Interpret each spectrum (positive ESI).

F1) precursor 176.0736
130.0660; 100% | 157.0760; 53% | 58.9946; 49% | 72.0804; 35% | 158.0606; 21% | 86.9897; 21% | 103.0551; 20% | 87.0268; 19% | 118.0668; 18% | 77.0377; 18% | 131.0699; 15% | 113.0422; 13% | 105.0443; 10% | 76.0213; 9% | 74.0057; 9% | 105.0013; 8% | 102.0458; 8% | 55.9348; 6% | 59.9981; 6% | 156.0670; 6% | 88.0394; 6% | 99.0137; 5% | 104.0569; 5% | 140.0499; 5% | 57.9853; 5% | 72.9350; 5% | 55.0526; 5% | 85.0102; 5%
C7H14NO2S+; most likely C7H13NO2S as [M+H]+. No structure assigned. Retention 5.7 min.

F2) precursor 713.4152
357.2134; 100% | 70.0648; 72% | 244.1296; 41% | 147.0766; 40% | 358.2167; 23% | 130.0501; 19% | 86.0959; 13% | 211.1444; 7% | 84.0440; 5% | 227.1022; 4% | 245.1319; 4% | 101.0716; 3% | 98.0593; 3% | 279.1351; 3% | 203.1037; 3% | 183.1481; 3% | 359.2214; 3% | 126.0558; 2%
Possibly a dimer of the ion at 357.2134. By mass alone: 147.0766 C5H11N2O3+, 130.0501 C5H8NO3+, 70.0648 C4H8N+. Often a marker: 70.0648 (proline immonium); isomers are possible. No confident formula. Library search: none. Retention 5.8 min.

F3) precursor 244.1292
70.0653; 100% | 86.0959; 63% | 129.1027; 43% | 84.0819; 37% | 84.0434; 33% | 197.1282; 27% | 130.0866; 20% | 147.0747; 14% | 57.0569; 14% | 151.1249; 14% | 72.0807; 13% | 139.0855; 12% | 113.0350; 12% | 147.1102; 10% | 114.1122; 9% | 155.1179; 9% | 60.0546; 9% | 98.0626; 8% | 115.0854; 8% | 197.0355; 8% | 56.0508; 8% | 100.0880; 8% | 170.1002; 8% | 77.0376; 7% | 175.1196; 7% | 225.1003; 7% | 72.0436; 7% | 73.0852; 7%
Tentative composition C10H18N3O4+. Likely class: Carboxylic acids and derivatives. Confidence 0.89. Retention 5.8 min.
Candidates for C10H17N3O4 [M+H]+, with the chance of each: 0.14 Pro-Gln, NC(=O)CCC(NC(=O)C1CCCN1)C(=O)O; 0.04 Prolyl-Gamma-glutamate, NC(CCC(=O)NC(=O)C1CCCN1)C(=O)O; 0.82 none of these
Annotated peaks: 155.1179 C8H15N2O+ loss of C2H3NO3; 130.0866 C6H12NO2+; 129.1027 C6H13N2O+; 113.0350 C4H5N2O2+; 86.0959 C5H12N+; 72.0807 C4H10N+; 72.0436 C3H6NO+; 70.0653 C4H8N+

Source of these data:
Organism or sample type: Pseudomonas aeruginosa
Mass spectrometer: timsTOF Pro
Material: bacterial cell pellet
Strain: isolate MHH17704
Method: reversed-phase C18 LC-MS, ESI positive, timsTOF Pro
Time: grown to OD600 about 2
Extract: methanol
Medium: LB medium
Study: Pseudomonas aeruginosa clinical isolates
Keywords: Pseudomonas aeruginosa
Accession: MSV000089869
